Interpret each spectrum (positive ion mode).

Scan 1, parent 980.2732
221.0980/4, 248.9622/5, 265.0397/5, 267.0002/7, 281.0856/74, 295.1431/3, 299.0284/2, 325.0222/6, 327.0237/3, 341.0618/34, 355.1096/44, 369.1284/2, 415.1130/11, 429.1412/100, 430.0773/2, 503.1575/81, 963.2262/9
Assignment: Likely siloxane background ion. A better scan would help confirm this. Elutes at 3984 s.

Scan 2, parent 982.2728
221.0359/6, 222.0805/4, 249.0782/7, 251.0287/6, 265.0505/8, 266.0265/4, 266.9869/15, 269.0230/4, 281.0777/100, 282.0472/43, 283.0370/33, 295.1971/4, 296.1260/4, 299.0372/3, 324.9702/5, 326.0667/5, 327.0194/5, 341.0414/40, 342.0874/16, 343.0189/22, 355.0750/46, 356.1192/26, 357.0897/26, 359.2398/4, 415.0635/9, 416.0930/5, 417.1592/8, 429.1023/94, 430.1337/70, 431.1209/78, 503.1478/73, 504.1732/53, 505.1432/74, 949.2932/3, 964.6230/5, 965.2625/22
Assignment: Likely siloxane background ion. A better scan would help confirm this. Elutes at 3984 s.

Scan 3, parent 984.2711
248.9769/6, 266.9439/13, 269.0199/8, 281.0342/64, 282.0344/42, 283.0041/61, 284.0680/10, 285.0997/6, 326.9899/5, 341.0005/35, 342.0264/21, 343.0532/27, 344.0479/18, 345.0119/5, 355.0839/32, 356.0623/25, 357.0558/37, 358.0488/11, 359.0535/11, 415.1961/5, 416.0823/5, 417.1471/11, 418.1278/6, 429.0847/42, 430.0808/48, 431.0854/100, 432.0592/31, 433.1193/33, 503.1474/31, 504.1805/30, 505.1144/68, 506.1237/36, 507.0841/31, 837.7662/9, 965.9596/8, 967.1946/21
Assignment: Likely siloxane background ion. A better scan would help confirm this. Elutes at 3986 s.

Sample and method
Species: Mus musculus
Instrument: LTQ Orbitrap Velos Pro
Study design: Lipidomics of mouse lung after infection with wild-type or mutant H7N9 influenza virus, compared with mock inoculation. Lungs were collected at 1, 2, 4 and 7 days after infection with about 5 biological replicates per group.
Treatment: mock inoculation (PBS)
Time: 7 days
Method: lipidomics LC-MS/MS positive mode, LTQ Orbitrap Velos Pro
Material: lung
Study: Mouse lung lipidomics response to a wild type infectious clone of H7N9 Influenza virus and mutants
Tags: omics, lipidomics, H7N9
Repository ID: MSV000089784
